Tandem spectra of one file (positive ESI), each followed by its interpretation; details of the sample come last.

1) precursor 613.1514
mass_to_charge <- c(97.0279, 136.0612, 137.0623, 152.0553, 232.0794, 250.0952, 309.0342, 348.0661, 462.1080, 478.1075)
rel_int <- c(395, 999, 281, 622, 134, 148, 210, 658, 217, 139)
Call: C20H26N10O11P+; most likely C20H25N10O11P as [M+H]+. No structure assigned. Class: Purine nucleotides. Elutes at 2.6 min.
Fragment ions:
- 152.0553 = C4H10NO5+
- 97.0279 = C5H5O2+
Chance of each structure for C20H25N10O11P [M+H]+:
- Nc1nc2c(ncn2C2OC(COP(=O)(O)OC3C(CO)OC(n4cnc5c(N)ncnc54)C3O)C(O)C2O)c(=O)[nH]1, p=0.19
- Nc1nc2c(ncn2C2OC(CO)C(OP(=O)(O)OCC3OC(n4cnc5c(N)ncnc54)C(O)C3O)C2O)c(=O)[nH]1, p=0.16
- Nc1nc2c(ncn2C2OC(CO)C(O)C2OP(=O)(O)OCC2OC(n3cnc4c(N)ncnc43)C(O)C2O)c(=O)[nH]1, p=0.13
- NC1=NC(=O)C2N=CN(C3OC(CO)C(O)C3OP(=O)(O)OCC3OC(n4cnc5c(N)ncnc54)C(O)C3O)C2=N1, p=0.03
- other, p=0.49

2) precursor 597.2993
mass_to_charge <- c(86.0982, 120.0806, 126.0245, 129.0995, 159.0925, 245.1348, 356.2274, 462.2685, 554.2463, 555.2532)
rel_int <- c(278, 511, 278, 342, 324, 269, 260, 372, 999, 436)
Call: Losses from the precursor: C3H6 to 555.2532. Fragments with one fitting formula: 120.0806 C8H10N+. No confident formula. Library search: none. Elutes at 4.3 min.

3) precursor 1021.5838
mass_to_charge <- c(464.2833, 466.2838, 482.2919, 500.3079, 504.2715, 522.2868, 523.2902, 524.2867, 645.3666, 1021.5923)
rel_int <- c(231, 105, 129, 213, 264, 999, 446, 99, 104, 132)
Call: Composition C52H90N2NaO12S2+; not identified further. Some main peaks are unassigned, so the spectrum may be mixed. Elutes at 5.3 min.

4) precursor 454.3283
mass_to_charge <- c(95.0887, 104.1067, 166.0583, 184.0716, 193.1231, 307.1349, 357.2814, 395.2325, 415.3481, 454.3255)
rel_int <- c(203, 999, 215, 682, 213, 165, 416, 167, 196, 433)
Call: Ion formula probably C22H49NO6P+. Elutes at 6.3 min.

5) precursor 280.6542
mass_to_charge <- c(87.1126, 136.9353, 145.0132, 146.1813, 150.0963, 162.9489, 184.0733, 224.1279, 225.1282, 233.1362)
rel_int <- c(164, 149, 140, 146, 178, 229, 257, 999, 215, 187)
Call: No confident formula. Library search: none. Elutes at 6.9 min.

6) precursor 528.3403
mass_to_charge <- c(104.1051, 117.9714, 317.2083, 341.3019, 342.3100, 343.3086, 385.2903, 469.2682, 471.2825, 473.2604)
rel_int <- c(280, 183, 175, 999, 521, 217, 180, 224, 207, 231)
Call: Losses from the precursor: C3H9N to 469.2682. No confident formula. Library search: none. Elutes at 7.2 min.

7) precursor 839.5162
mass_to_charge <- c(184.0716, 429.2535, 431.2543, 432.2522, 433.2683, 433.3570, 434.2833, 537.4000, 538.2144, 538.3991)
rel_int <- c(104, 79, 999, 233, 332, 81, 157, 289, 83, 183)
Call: Ion formula probably C44H81KO10P+. This ion alone may not settle the call. Elutes at 8.2 min.
Fragment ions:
- 434.2833 = C29H38O3+•
- 432.2522 = C25H36O6+•

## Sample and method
Sample origin: Mus musculus
Mass spectrometer: maXis
Preparation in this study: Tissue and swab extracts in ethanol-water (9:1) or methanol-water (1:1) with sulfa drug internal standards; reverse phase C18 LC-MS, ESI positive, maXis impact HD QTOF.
Sample: method: extraction ethanol-water (9:1); C18 positive ESI; extract: ethanol-water (9:1); sex: female; genotype: specific pathogen free; health: healthy
Title: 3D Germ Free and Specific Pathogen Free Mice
Keywords: mouse
